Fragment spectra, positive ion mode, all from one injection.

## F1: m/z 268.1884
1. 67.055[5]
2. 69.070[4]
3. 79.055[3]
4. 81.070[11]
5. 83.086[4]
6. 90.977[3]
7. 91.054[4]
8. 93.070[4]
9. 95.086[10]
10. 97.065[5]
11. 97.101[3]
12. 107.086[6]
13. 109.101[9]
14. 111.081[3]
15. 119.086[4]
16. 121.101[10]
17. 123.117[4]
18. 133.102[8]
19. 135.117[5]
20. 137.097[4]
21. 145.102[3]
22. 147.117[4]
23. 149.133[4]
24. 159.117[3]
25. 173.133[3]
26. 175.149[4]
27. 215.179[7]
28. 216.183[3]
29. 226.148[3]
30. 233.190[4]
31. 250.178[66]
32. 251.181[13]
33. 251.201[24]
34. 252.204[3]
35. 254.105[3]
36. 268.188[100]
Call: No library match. No confident formula. Mass differences fit H2O to 250.178. By mass alone: 83.086 C6H11+, 69.070 C5H9+, 67.055 C5H7+. tR 4.2 min.

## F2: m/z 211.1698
1. 55.055[28] = C4H7+
2. 57.070[8] = C4H9+
3. 67.055[35] = C5H7+
4. 69.070[32] = C5H9+
5. 71.049[8] = C4H7O+
6. 72.081[8]
7. 81.070[52] = C6H9+
8. 83.086[43] = C6H11+
9. 85.065[9] = C5H9O+
10. 88.076[16]
11. 91.054[10] = C7H7+
12. 91.889[16]
13. 93.070[30] = C7H9+
14. 95.086[100] = C7H11+
15. 97.065[13] = C6H9O+
16. 97.101[24] = C7H13+
17. 105.070[17] = C8H9+
18. 107.086[20] = C8H11+
19. 109.065[12] = C7H9O+
20. 109.101[58] = C8H13+
21. 111.081[20] = C7H11O+
22. 119.086[29]
23. 121.101[18] = C9H13+ (C4H10O2 lost)
24. 123.081[17] = C8H11O+ (C5H12O lost)
25. 123.117[14] = C9H15+ (C4H8O2 lost)
26. 125.097[8] = C8H13O+ (C5H10O lost)
27. 133.102[35] = C10H13+ (C3H10O2 lost)
28. 135.117[12] = C10H15+ (C3H8O2 lost)
29. 141.139[10]
30. 147.117[14] = C11H15+ (C2H8O2 lost)
31. 149.133[8] = C11H17+ (C2H6O2 lost)
32. 151.112[12] = C10H15O+ (C3H8O lost)
33. 151.148[19] = C11H19+ (C2H4O2 lost)
34. 175.148[55] = C13H19+ (2 H2O lost)
35. 176.152[11]
36. 193.159[20] = C13H21O+ (H2O lost)
Call: Likely the lipid FA 13:1;O (C13H24O3, [M+H-H2O]+). tR 4.2 min.

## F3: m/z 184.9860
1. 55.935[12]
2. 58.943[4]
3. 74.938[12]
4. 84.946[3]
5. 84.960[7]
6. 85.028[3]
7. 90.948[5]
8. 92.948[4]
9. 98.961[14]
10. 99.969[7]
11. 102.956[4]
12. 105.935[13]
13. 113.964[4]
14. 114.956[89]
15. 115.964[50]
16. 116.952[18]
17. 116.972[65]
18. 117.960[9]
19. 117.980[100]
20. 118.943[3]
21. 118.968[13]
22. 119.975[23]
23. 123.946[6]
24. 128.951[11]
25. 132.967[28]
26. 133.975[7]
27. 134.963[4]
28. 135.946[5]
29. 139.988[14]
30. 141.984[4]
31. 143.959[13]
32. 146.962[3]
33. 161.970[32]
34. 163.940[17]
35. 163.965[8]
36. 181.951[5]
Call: Reads as inorganic or metal-containing ion. tR 4.2 min.

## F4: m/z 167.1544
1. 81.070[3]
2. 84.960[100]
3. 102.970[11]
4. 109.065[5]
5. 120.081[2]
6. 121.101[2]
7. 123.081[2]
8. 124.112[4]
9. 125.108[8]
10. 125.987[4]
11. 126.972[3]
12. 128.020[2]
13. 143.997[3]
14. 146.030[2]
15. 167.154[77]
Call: Best ion formula, uncertain: C10H19N2+. This spectrum alone may not be enough to confirm it. Some main peaks are unassigned, so the spectrum may be mixed. tR 4.2 min.

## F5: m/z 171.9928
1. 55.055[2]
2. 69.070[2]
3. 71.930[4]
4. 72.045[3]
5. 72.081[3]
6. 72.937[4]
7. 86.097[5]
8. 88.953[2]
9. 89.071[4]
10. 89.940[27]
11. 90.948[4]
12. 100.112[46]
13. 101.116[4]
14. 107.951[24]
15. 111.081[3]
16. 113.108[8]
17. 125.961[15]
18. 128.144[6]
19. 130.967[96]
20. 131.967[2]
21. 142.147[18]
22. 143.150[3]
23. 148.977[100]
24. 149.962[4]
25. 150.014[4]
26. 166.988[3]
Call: Reads as inorganic or metal-containing ion. tR 4.2 min.

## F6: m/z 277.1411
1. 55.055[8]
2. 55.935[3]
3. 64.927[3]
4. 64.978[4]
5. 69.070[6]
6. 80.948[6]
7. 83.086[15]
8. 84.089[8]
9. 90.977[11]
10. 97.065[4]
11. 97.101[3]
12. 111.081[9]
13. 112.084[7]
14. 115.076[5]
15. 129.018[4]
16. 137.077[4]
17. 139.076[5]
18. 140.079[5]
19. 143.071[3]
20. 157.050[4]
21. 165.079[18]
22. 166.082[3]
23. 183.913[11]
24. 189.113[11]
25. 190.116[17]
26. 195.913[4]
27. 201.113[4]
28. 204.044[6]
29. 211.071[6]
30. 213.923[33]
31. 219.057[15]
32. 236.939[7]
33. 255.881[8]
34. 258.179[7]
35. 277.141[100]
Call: The ion is C14H22NaO4+. Another ion of the same compound would help confirm this. tR 4.2 min.

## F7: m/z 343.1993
1. 52.037[1]
2. 62.887[2]
3. 74.097[3] = C4H12N+
4. 77.006[2]
5. 81.070[4] = C6H9+
6. 85.028[5] = C4H5O2+
7. 89.060[3]
8. 91.889[2]
9. 93.070[2] = C7H9+
10. 95.049[2] = C6H7O+
11. 95.086[2] = C7H11+
12. 107.086[2] = C8H11+
13. 109.065[11] = C7H9O+
14. 109.101[3] = C8H13+
15. 111.044[2] = C6H7O2+
16. 119.086[2] = C9H11+
17. 121.102[4] = C9H13+
18. 123.081[5] = C8H11O+
19. 133.102[3] = C10H13+
20. 148.073[5] = C7H11NNaO+
21. 197.198[2]
22. 218.115[4] = C11H17NNaO2+
23. 240.232[21]
24. 291.196[12] = C18H27O3+ (HN2Na lost)
25. 309.206[3]
26. 343.199[100] = C18H28N2NaO3+ (precursor)
Call: Likely formula C18H28N2O3 ([M+Na]+, ion C18H28N2NaO3+). Another ion of the same compound would help confirm this. tR 4.2 min.

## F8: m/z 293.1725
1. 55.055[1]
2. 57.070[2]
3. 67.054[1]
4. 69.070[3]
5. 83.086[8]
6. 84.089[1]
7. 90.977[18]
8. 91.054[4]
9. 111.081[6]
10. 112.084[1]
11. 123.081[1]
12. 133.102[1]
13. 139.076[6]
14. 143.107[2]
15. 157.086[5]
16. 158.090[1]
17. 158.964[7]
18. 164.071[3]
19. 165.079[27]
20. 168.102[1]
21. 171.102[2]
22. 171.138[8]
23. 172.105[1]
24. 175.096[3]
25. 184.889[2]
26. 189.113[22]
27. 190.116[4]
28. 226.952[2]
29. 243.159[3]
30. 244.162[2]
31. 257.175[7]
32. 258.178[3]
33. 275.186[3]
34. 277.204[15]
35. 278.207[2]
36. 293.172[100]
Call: The ion is C15H26NaO4+. Another ion of the same compound would help confirm this. tR 4.2 min.

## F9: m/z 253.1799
1. 57.034[30] = C3H5O+
2. 67.055[11] = C5H7+
3. 69.070[16] = C5H9+
4. 71.049[10] = C4H7O+
5. 79.054[8] = C6H7+
6. 81.070[31] = C6H9+
7. 83.086[10] = C6H11+
8. 85.065[15] = C5H9O+
9. 90.977[60]
10. 93.070[20] = C7H9+
11. 95.086[45] = C7H11+
12. 105.070[11] = C8H9+
13. 107.086[27] = C8H11+
14. 109.101[18] = C8H13+
15. 111.044[11] = C6H7O2+
16. 111.081[15] = C7H11O+
17. 119.086[12] = C9H11+
18. 121.102[11] = C9H13+
19. 123.081[13] = C8H11O+
20. 125.096[8] = C8H13O+
21. 133.102[21] = C10H13+
22. 135.117[22] = C10H15+
23. 137.097[9] = C9H13O+
24. 139.076[10] = C8H11O2+
25. 147.117[18] = C11H15+
26. 149.133[26] = C11H17+
27. 159.117[10] = C12H15+ (C3H10O3 lost)
28. 175.148[8] = C13H19+ (C2H6O3 lost)
29. 184.889[34]
30. 189.164[27] = C14H21+ (CH2O2 + H2O lost)
31. 190.168[11]
32. 195.139[38] = C12H19O2+ (C3H6O lost)
33. 213.923[10]
34. 225.185[80] = C14H25O2+ (CO lost)
35. 226.188[10]
36. 253.180[100] = C15H25O3+ (precursor)
Call: Likely formula C15H24O3 ([M+H]+, ion C15H25O3+). tR 4.2 min.

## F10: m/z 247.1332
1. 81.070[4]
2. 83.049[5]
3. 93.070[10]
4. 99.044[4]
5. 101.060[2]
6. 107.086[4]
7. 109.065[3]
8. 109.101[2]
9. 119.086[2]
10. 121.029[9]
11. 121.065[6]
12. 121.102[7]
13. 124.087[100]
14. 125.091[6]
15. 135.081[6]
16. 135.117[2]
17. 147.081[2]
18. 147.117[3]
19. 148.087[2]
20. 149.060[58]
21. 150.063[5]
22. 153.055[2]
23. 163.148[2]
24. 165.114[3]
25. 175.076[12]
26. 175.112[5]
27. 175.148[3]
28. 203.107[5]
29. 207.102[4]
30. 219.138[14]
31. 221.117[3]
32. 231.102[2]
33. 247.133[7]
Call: The ion is C15H19O3+. Another ion of the same compound would help confirm this. tR 4.3 min.

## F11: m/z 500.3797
1. 55.055[20] = C4H7+
2. 57.034[3]
3. 57.070[34] = C4H9+
4. 59.050[100] = C3H7O+
5. 60.053[3]
6. 69.070[5] = C5H9+
7. 73.029[4] = C3H5O2+
8. 73.065[6] = C4H9O+
9. 83.086[10] = C6H11+
10. 85.065[2]
11. 87.044[9] = C4H7O2+
12. 87.081[13] = C5H11O+
13. 89.060[93] = C4H9O2+
14. 90.063[4]
15. 91.889[4]
16. 101.060[9] = C5H9O2+
17. 101.096[28] = C6H13O+
18. 103.039[4]
19. 103.076[41] = C5H11O2+
20. 115.112[7] = C7H15O+
21. 117.055[3]
22. 117.091[2]
23. 131.107[16] = C7H15O2+
24. 133.086[17] = C6H13O3+
25. 145.123[27] = C8H17O2+
26. 146.126[3]
27. 147.102[13] = C7H15O3+
28. 159.138[44] = C9H19O2+
29. 160.141[5]
30. 161.117[3]
31. 175.134[3]
32. 177.113[3]
33. 189.149[5] = C10H21O3+
34. 191.128[4] = C9H19O4+
35. 203.165[18] = C11H23O3+
36. 205.144[4] = C10H21O4+
Call: Tentatively CCCCOCCOCCOCCOCCOCCOCCOCCOCCOCCCC or a related isomer (C24H50O9, [M+NH4]+). tR 4.3 min.
Chance of each structure for C24H50O9 [M+NH4]+: CCCCOCCOCCOCCOCCOCCOCCOCCOCCOCCCC (0.28); CCCCOCCOCCOCC(C)OCC(C)OCC(C)OCC(C)OCCOCCO (in silico) (0.03); something else (0.69)

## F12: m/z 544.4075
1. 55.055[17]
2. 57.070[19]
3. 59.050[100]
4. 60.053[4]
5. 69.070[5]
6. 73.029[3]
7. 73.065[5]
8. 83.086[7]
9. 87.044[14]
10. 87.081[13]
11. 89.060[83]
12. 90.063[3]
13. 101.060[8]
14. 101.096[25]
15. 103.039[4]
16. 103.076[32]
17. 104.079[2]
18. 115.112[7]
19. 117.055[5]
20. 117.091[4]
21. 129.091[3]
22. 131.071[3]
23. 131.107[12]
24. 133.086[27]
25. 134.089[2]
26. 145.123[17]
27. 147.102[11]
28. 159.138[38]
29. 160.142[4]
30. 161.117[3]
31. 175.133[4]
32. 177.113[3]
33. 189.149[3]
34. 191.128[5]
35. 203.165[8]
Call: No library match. No confident formula. By mass alone: 159.138 C9H19O2+, 147.102 C7H15O3+, 145.123 C8H17O2+, 133.086 C6H13O3+, 131.107 C7H15O2+, 117.055 C5H9O3+, 115.112 C7H15O+, 103.076 C5H11O2+, 101.096 C6H13O+, 101.060 C5H9O2+, 89.060 C4H9O2+, 87.081 C5H11O+, 87.044 C4H7O2+, 83.086 C6H11+, 69.070 C5H9+, 59.050 C3H7O+, 57.070 C4H9+, 55.055 C4H7+. Often a marker: 133.086 (polyethylene glycol unit), 89.060 (polyethylene glycol unit); isomers are possible. tR 4.3 min.

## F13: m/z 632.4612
1. 55.055[11] = C4H7+
2. 57.070[20] = C4H9+
3. 59.050[100] = C3H7O+
4. 60.053[4]
5. 73.029[6] = C3H5O2+
6. 73.065[4]
7. 83.086[5] = C6H11+
8. 85.065[4]
9. 87.044[16] = C4H7O2+
10. 87.081[16] = C5H11O+
11. 89.060[84] = C4H9O2+
12. 91.887[4]
13. 91.890[4]
14. 101.060[10] = C5H9O2+
15. 101.096[16] = C6H13O+
16. 103.039[18] = C4H7O3+
17. 103.076[22] = C5H11O2+
18. 115.112[8] = C7H15O+
19. 117.055[5] = C5H9O3+
20. 117.091[4] = C6H13O2+
21. 122.060[4]
22. 131.107[6] = C7H15O2+
23. 133.086[32] = C6H13O3+
24. 145.123[12] = C8H17O2+
25. 147.102[4] = C7H15O3+
26. 159.138[28] = C9H19O2+
27. 161.081[3]
28. 175.134[4] = C9H19O3+
29. 177.112[5] = C8H17O4+
30. 191.128[7] = C9H19O4+
31. 203.165[9] = C11H23O3+
32. 299.139[26]
33. 370.203[3]
34. 488.550[3]
35. 503.755[4]
36. 530.114[4]
Call: Likely formula C30H62O12 ([M+NH4]+, ion C30H66NO12+). tR 4.3 min.
Chance of each structure for C30H62O12 [M+NH4]+: CCCCOCCOCCOCCOCCOCCOCCOCCOCCOCCOCCOCCOCCCC (0.48); something else (0.52)

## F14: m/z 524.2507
1. 191.107[3]
2. 197.097[4]
3. 215.107[10] = C14H15O2+
4. 225.127[6] = C16H17O+
5. 243.138[9] = C16H19O2+
6. 267.174[37] = C19H23O+
7. 268.178[8]
8. 285.185[100] = C19H25O2+
9. 286.188[23]
10. 289.144[3]
11. 303.196[5] = C19H27O3+
12. 331.190[41] = C20H27O4+
13. 332.194[10]
14. 461.217[6] = C25H33O8+ (CH5NO2 lost)
Call: Likely formula C26H34O10 ([M+NH4]+, ion C26H38NO10+). tR 4.3 min.

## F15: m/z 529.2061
1. 57.960[3]
2. 59.050[31] = C3H7O+
3. 67.012[4]
4. 71.055[3]
5. 73.029[8] = C3H5O2+
6. 73.065[5] = C4H9O+
7. 87.044[15] = C4H7O2+
8. 89.060[84] = C4H9O2+
9. 91.888[6]
10. 101.060[8] = C5H9O2+
11. 103.076[10] = C5H11O2+
12. 115.955[4]
13. 129.091[5] = C7H13O2+
14. 133.086[46] = C6H13O3+
15. 135.005[4]
16. 138.117[4]
17. 147.102[11] = C7H15O3+
18. 177.113[9] = C8H17O4+
19. 191.128[7] = C9H19O4+
20. 199.022[10] = C6H8NaO6+
21. 307.167[53] = C19H24NaO2+
22. 308.170[14]
23. 353.172[100] = C20H26NaO4+
24. 354.176[21]
25. 371.183[6] = C20H28NaO5+
26. 467.475[5]
27. 529.206[48] = C26H34NaO10+ (precursor)
Call: Likely formula C26H34O10 ([M+Na]+, ion C26H34NaO10+). Another ion of the same compound would help confirm this. tR 4.3 min.

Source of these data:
Organism or sample type: Homo sapiens
Acquired on: Q Exactive
Study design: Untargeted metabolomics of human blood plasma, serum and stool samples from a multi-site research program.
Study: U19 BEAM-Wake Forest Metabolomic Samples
